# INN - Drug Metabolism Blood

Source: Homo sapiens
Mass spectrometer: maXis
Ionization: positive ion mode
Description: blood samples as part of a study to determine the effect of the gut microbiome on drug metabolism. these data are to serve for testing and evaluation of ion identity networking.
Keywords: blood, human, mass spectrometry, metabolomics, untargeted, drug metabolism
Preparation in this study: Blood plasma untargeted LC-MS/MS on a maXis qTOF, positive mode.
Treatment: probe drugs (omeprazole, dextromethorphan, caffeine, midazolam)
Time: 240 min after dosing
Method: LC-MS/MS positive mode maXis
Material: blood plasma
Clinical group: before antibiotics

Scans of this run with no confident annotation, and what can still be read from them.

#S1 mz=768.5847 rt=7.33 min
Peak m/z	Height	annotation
101.071	140
111.089	112
117.068	87
131.085	177	C10H11+
145.102	130	C11H13+
161.129	112
181.095	112
184.079	189
203.187	93
208.895	99
226.957	84
244.828	118
258.121	161
284.817	106
341.306	258	C21H41O3+
360.950	99
444.041	81
469.774	75
485.314	115
521.248	90
584.469	99	C30H67NO7P+ loss of C14H16
627.535	1000	C41H71O4+ loss of C3H12NO3P
628.537	792
629.523	118	C37H74O5P+ loss of C7H9NO2
700.742	81
725.544	183	C42H78O7P+ loss of C2H5N
761.959	78
765.571	75
Call: Best ion formula, uncertain: C44H83NO7P+. A better scan would help confirm this. Confidence 0.65.

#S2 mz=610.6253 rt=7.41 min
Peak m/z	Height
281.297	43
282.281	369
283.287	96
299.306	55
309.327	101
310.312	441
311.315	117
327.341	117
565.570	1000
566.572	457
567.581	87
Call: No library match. Tentative formulas, best first: C38H80N3O2+ 0.23. Precursor loses C2H7N to 565.570.

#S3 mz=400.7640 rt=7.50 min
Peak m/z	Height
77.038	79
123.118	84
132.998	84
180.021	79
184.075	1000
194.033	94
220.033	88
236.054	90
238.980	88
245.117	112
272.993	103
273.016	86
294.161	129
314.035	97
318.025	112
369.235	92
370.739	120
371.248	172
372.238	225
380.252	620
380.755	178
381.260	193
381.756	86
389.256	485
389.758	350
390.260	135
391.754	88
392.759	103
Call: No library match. No formula scored well. Precursor loses HF to 380.755. Small ions: 123.118 C9H15+.
